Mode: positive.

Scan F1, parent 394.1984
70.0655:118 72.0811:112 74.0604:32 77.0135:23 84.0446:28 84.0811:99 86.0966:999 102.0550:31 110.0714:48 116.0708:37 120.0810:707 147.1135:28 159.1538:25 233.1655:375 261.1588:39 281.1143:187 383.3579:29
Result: [M+H]+ of C19H27N3O6; a weak lead is Ile-Phe-Asp, CCC(C)C(N)C(=O)NC(Cc1ccccc1)C(=O)NC(CC(=O)O)C(=O)O or something close to it. Likely class: Carboxylic acids and derivatives. Retention 2.1 min.
Possible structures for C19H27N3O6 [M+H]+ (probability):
  Ile-Phe-Asp, CCC(C)C(N)C(=O)NC(Cc1ccccc1)C(=O)NC(CC(=O)O)C(=O)O (0.51)
  Leu-Phe-Asp, CC(C)CC(N)C(=O)NC(Cc1ccccc1)C(=O)NC(CC(=O)O)C(=O)O (0.09)
  not listed (0.40)
Fragment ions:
  281.1143 C13H17N2O5+
  233.1655 C14H21N2O+
  120.0810 C8H10N+
  110.0714 C5H8N3+
  86.0966 C5H12N+
  84.0811 C5H10N+
  72.0811 C4H10N+
  70.0655 C4H8N+

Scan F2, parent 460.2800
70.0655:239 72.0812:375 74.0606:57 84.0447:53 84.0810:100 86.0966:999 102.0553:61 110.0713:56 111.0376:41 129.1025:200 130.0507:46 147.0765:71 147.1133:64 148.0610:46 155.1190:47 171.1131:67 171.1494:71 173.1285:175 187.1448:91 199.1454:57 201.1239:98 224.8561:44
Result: Fragments with one fitting formula: 171.1494 C9H19N2O+, 171.1131 C8H15N2O2+, 147.1133 C6H15N2O2+, 147.0765 C5H11N2O3+, 129.1025 C6H13N2O+, 110.0713 C5H8N3+, 102.0553 C4H8NO2+, 86.0966 C5H12N+, 84.0810 C5H10N+, 84.0447 C4H6NO+, 74.0606 C3H8NO+, 72.0812 C4H10N+, 70.0655 C4H8N+. Candidate ion formulas, none certain: C25H38N3O5+, score 0.47. Retention 2.3 min.

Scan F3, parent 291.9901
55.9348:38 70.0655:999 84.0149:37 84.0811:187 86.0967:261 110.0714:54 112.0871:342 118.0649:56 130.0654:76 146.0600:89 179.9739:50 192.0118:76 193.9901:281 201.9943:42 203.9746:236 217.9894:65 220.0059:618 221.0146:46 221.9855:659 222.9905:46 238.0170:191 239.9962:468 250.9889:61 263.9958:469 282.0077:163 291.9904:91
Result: Probably not a sample metabolite as such: iron adduct ion, FeC11H10NO5+. Retention 2.4 min.

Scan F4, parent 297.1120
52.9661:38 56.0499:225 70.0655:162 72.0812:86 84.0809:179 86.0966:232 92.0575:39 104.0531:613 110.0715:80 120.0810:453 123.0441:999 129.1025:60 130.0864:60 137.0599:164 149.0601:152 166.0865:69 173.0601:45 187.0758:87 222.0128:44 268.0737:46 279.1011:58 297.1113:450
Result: Fragments with one fitting formula: 130.0864 C6H12NO2+, 129.1025 C6H13N2O+, 123.0441 C7H7O2+, 120.0810 C8H10N+, 110.0715 C5H8N3+, 86.0966 C5H12N+, 84.0809 C5H10N+, 72.0812 C4H10N+, 70.0655 C4H8N+, 56.0499 C3H6N+. Candidate ion formulas, none certain: C11H17N6O2S+, score 0.28. Retention 2.4 min.

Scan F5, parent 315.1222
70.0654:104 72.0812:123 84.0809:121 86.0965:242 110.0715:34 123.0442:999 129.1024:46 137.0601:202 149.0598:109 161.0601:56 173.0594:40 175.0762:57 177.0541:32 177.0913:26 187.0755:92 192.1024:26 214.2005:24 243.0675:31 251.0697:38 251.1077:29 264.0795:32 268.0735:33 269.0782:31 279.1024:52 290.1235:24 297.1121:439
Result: Precursor loses H2O to 297.1121. Fragments with one fitting formula: 123.0442 C7H7O2+, 86.0965 C5H12N+, 84.0809 C5H10N+, 72.0812 C4H10N+, 70.0654 C4H8N+. Candidate ion formulas, none certain: C13H20ClN4O3+, score 0.09. Retention 2.4 min.

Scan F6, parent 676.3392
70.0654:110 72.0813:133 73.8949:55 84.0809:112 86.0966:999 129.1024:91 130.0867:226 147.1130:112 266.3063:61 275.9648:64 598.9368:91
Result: Fragments with one fitting formula: 147.1130 C6H15N2O2+, 130.0867 C6H12NO2+, 129.1024 C6H13N2O+, 86.0966 C5H12N+, 84.0809 C5H10N+, 72.0813 C4H10N+, 70.0654 C4H8N+. Retention 2.5 min.

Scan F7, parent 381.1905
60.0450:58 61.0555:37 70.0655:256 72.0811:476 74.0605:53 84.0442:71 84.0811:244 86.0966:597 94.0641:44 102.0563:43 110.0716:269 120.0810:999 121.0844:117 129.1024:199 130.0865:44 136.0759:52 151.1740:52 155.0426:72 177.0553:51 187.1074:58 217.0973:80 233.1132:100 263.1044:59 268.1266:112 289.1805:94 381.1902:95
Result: Fragments with one fitting formula: 136.0759 C8H10NO+, 129.1024 C6H13N2O+, 120.0810 C8H10N+, 110.0716 C5H8N3+, 86.0966 C5H12N+, 84.0811 C5H10N+, 84.0442 C4H6NO+, 74.0605 C3H8NO+, 72.0811 C4H10N+, 70.0655 C4H8N+, 60.0450 C2H6NO+. Retention 2.6 min.

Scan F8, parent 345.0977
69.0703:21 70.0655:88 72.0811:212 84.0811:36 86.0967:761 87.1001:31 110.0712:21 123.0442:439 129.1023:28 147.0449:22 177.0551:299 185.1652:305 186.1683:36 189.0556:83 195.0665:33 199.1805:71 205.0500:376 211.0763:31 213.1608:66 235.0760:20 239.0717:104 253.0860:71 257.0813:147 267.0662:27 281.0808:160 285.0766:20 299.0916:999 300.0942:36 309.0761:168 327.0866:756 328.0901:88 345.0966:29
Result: Precursor loses H2O to 327.0866, 2 H2O to 309.0761, CH2O2 to 299.0916. Fragments with one fitting formula: 123.0442 C7H7O2+, 86.0967 C5H12N+, 72.0811 C4H10N+, 70.0655 C4H8N+. Candidate ion formulas, none certain: C16H19ClN2NaO3+, score 0.13. Retention 2.7 min.

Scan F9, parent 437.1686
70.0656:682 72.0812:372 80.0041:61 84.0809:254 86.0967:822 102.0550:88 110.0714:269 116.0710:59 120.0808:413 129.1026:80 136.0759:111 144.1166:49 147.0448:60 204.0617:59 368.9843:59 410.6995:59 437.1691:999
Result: Fragments with one fitting formula: 136.0759 C8H10NO+, 129.1026 C6H13N2O+, 120.0808 C8H10N+, 116.0710 C5H10NO2+, 110.0714 C5H8N3+, 102.0550 C4H8NO2+, 86.0967 C5H12N+, 84.0809 C5H10N+, 72.0812 C4H10N+, 70.0656 C4H8N+. Retention 2.8 min.

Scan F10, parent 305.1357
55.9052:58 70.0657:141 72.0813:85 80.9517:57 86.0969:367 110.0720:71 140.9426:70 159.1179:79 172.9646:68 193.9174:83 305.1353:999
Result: Fragments with one fitting formula: 86.0969 C5H12N+, 72.0813 C4H10N+, 70.0657 C4H8N+. Retention 2.8 min.

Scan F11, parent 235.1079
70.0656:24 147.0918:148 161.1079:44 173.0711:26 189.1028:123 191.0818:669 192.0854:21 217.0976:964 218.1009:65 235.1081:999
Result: [M+H]+ of C12H14N2O3; best candidate, uncertain: 4-(2-hydroxyethyl)-6,7-dimethyl-1H-quinoxaline-2,3-dione, Cc1cc2[nH]c(=O)c(=O)n(CCO)c2cc1C. Retention 2.9 min.
Possible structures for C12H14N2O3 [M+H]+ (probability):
  4-(2-hydroxyethyl)-6,7-dimethyl-1H-quinoxaline-2,3-dione, Cc1cc2[nH]c(=O)c(=O)n(CCO)c2cc1C (0.56)
  not listed (0.44)
Fragment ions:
  235.1081 C12H15N2O3+ (precursor)
  217.0976 C12H13N2O2+ (loss of H2O)
  191.0818 C10H11N2O2+ (loss of C2H4O)
  189.1028 C11H13N2O+ (loss of CH2O2)
  161.1079 C10H13N2+ (loss of C2H2O3)
  147.0918 C9H11N2+ (loss of C3H4O3)

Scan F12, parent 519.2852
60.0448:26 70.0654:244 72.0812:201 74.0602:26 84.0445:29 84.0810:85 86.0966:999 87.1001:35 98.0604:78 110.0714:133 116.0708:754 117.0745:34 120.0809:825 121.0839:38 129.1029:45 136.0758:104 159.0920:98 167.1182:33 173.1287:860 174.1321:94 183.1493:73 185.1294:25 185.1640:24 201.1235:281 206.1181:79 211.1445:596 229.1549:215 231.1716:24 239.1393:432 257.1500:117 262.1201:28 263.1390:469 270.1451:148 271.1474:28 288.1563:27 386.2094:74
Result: Fragments with one fitting formula: 173.1287 C8H17N2O2+, 159.0920 C10H11N2+, 136.0758 C8H10NO+, 120.0809 C8H10N+, 116.0708 C5H10NO2+, 110.0714 C5H8N3+, 98.0604 C5H8NO+, 86.0966 C5H12N+, 84.0810 C5H10N+, 72.0812 C4H10N+, 70.0654 C4H8N+. Candidate ion formulas, none certain: C31H39N2O5+, score 0.48. Retention 3.0 min.

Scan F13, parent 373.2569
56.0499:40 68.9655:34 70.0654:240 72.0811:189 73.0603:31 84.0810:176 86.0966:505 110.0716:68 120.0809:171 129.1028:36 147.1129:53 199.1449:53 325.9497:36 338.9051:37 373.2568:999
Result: Fragments with one fitting formula: 147.1129 C6H15N2O2+, 129.1028 C6H13N2O+, 120.0809 C8H10N+, 110.0716 C5H8N3+, 86.0966 C5H12N+, 84.0810 C5H10N+, 72.0811 C4H10N+, 70.0654 C4H8N+, 56.0499 C3H6N+. Retention 3.0 min.

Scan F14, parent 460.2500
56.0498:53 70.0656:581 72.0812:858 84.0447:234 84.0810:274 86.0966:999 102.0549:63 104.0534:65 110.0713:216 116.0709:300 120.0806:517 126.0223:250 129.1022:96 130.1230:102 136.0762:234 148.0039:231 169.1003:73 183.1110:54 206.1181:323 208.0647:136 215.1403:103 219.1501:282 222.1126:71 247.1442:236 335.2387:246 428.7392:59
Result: Fragments with one fitting formula: 136.0762 C8H10NO+, 130.1230 C7H16NO+, 129.1022 C6H13N2O+, 120.0806 C8H10N+, 116.0709 C5H10NO2+, 110.0713 C5H8N3+, 102.0549 C4H8NO2+, 86.0966 C5H12N+, 84.0810 C5H10N+, 84.0447 C4H6NO+, 72.0812 C4H10N+, 70.0656 C4H8N+, 56.0498 C3H6N+. Retention 3.1 min.

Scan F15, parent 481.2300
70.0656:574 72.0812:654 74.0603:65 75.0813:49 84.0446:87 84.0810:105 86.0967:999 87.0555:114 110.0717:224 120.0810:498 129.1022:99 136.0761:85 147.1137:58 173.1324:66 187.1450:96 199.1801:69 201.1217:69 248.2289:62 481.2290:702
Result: Fragments with one fitting formula: 173.1324 C13H17+, 136.0761 C8H10NO+, 129.1022 C6H13N2O+, 120.0810 C8H10N+, 110.0717 C5H8N3+, 87.0555 C3H7N2O+, 86.0967 C5H12N+, 84.0810 C5H10N+, 84.0446 C4H6NO+, 74.0603 C3H8NO+, 72.0812 C4H10N+, 70.0656 C4H8N+. Retention 3.1 min.

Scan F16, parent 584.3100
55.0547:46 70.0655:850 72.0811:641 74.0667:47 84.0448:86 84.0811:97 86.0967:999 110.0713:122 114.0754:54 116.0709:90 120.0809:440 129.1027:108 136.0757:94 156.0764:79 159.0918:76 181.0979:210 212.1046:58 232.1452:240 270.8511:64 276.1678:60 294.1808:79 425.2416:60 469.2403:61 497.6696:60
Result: Fragments with one fitting formula: 159.0918 C10H11N2+, 156.0764 C6H10N3O2+, 136.0757 C8H10NO+, 129.1027 C6H13N2O+, 120.0809 C8H10N+, 116.0709 C5H10NO2+, 110.0713 C5H8N3+, 86.0967 C5H12N+, 84.0811 C5H10N+, 84.0448 C4H6NO+, 72.0811 C4H10N+, 70.0655 C4H8N+. Retention 3.2 min.

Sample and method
Organism or sample type: Mus musculus
Mass spectrometer: Q Exactive
Extract: methanol-water (1:1)
Method: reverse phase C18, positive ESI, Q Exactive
Title: ABX 3D Mouse Plates 1-16
